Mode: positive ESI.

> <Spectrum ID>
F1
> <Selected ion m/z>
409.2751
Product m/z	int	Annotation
171.1369	100	C10H19O2+
407.2488	26
172.1416	12
121.0386	11
199.1035	9
123.1170	8	C9H15+
390.2511	8
391.2410	6
125.0947	6	C8H13O+
99.0817	6
219.1425	6
99.0464	5
93.0686	5	C7H9+
181.0876	5
223.1370	5
109.1071	5
269.2032	5
220.0842	5
-> C20H41O8+; most likely C20H40O8 as [M+H]+. No structure assigned. This scan alone may not settle the call. Estimated probability 0.81. tR 297 s.
Candidates for C20H40O8 [M+H]+, with the chance of each: CCCCCCCC(=O)OCCOCCOCCOCCOCCOCCO, p=0.33; something else, p=0.67

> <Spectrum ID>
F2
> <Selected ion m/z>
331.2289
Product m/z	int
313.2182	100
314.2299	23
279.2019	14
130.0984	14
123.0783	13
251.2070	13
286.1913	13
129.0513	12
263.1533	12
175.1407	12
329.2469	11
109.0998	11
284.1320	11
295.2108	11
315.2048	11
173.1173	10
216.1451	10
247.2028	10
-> Neutral losses: H2O to 313.2182. No confident formula. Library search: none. tR 321 s.

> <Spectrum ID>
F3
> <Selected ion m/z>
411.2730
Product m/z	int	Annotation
171.1367	100	C10H19O2+
393.2712	20
172.1415	13
181.1185	8
176.0327	7
107.0886	7
149.1301	7
201.1447	7
121.0632	7	C8H9O+
311.1874	7
165.0928	6
121.0995	6	C9H13+
233.2315	6
96.0908	6
409.2061	6
211.1362	6
375.2494	6	C23H35O4+
93.0672	6
-> Tentative composition C23H39O6+. Estimated probability 0.63. tR 296 s.

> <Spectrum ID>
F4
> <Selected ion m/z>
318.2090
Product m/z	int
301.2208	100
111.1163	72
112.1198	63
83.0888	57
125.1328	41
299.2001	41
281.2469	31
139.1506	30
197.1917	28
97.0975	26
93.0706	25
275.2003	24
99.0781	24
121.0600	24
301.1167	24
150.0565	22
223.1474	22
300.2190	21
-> Tentative composition C16H32NO3S+. Some main peaks are unassigned, so the spectrum may be mixed. tR 313 s.

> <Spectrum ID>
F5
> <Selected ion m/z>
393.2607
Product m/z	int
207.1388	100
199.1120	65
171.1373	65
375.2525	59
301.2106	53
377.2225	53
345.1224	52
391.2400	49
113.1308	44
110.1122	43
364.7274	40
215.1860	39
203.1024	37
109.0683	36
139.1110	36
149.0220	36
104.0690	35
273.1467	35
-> Tentative composition C21H38NaO5+. The call may need more than this one scan. tR 296 s.

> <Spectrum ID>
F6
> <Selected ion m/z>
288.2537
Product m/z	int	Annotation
288.2543	100	C16H34NO3+ (precursor)
106.0862	61	C4H12NO2+
164.9797	13
227.2024	12
277.1401	11
261.1801	8
270.2339	7
271.1780	7
183.1699	5
119.0843	5	C9H11+
163.1447	4
-> Tentatively Lauryl diethanolamide, CCCCCCCCCCCC(=O)N(CCO)CCO or a related isomer (C16H33NO3, [M+H]+). Estimated probability 0.61. tR 315 s.
Candidates for C16H33NO3 [M+H]+, with the chance of each: Lauryl diethanolamide, CCCCCCCCCCCC(=O)N(CCO)CCO, p=0.61; 2-(2-aminoethoxy)ethyl dodecanoate, CCCCCCCCCCCC(=O)OCCOCCN, p=0.07; something else, p=0.32

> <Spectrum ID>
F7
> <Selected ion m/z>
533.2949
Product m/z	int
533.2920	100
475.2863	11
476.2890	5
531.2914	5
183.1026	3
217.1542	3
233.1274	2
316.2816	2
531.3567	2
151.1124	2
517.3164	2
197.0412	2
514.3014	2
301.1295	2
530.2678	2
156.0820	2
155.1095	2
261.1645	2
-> Fragments with one fitting formula: 151.1124 C10H15O+. No confident formula. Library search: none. tR 303 s.

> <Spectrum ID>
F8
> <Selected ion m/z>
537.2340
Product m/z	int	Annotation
537.2329	100	C22H42NaO11S+ (precursor)
439.2672	79	C22H40NaO7+
357.2621	54
440.2660	32
358.2691	14
239.1981	13
457.2777	10	C22H42NaO8+
293.2156	6	C15H33O3S+
217.1086	6
411.2746	5
209.1224	5
499.3068	5
249.1542	5
517.3110	4
441.2894	4
203.1817	4	C12H27S+
327.2108	4
160.0790	4
-> Tentative composition C22H42NaO11S+. Estimated probability 0.61. tR 306 s.
Candidates for C22H42O11S [M+Na]+, with the chance of each: CCCCCCCCCCOCCOCCOCCOCCOC(=O)C(CC(=O)O)S(=O)(=O)O (in silico), p=0.06; O=C(CC(C(=O)O)S(=O)(=O)O)OCCCCCCCCCCCCOCCOCCOCCO, p=0.04; something else, p=0.90

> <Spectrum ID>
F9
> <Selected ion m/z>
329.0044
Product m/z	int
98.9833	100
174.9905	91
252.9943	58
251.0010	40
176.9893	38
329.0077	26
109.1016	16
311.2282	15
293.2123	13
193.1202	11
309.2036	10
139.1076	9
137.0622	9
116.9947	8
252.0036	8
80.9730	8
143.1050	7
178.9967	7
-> Fragments with one fitting formula: 109.1016 C8H13+. No confident formula. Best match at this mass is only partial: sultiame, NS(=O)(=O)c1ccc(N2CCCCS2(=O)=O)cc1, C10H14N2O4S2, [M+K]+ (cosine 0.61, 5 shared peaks). tR 297 s.

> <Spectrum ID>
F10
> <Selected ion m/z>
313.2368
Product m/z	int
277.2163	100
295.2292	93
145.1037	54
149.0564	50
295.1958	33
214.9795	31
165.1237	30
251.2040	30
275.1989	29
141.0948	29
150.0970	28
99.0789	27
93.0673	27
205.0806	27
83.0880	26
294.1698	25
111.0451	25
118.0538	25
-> The ion is C18H33O4+. Some main peaks are unassigned, so the spectrum may be mixed. tR 310 s.

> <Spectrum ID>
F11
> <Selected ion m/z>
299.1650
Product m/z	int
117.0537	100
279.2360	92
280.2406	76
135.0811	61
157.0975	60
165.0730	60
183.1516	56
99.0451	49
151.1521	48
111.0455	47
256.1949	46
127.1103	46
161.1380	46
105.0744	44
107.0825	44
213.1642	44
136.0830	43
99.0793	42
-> Neutral losses: C3H2O3 to 213.1642. Fragments with one fitting formula: 161.1380 C6H17N4O+, 135.0811 C9H11O+, 117.0537 C5H9O3+. No confident formula. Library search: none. tR 313 s.

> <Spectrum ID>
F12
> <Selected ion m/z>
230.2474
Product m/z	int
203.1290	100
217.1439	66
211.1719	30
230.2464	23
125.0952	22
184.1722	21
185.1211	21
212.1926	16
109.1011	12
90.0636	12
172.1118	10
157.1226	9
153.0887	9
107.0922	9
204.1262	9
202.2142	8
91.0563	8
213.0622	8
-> Tentative composition C14H32NO+. Some main peaks are unassigned, so the spectrum may be mixed. tR 316 s.

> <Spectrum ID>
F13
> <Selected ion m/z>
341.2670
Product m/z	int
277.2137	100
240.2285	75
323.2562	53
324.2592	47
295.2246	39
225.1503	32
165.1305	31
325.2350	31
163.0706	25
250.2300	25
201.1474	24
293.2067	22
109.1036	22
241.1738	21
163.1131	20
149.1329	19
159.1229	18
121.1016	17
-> Tentative composition C20H37O4+. tR 308 s.

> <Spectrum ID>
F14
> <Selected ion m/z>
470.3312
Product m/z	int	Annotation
171.1378	100	C10H19O2+
470.3329	37	C22H48NO9+ (precursor)
453.3092	31
172.1427	11
93.0687	9	C7H9+
455.3200	8
133.0920	7
454.3167	6
167.1091	5
177.1127	5	C8H17O4+
181.1277	5
303.1982	5
409.2599	5
188.1459	4
468.3242	4
192.0741	4
237.2234	4
129.0519	4
-> C22H48NO9+; most likely C22H44O9 as [M+NH4]+. No structure assigned. This scan alone may not settle the call. Estimated probability 0.92. tR 298 s.
Candidates for C22H44O9 [M+NH4]+, with the chance of each: CCCCCCCC(=O)OCCOCCOCCOCCOCCOCCOCCO, p=0.44; CCCCC(CC)C(=O)OCCOCCOCCOCCOCCOCCOCCO, p=0.22; something else, p=0.34

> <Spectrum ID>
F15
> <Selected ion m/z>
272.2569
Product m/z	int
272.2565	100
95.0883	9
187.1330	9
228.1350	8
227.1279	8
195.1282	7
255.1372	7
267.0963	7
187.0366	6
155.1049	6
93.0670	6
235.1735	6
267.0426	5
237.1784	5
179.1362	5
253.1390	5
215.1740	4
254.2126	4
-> Tentative composition C16H34NO2+. This scan alone may not settle the call. tR 297 s.

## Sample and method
Species: Homo sapiens
Acquired on: maXis
Study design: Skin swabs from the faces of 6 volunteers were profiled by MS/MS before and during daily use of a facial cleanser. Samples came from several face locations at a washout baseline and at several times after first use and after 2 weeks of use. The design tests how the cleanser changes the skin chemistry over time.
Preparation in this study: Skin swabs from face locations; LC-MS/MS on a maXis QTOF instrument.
Material: facial skin swab
Time: day 1, 8 hours after first use
Treatment: Colgate facial cleanser
Data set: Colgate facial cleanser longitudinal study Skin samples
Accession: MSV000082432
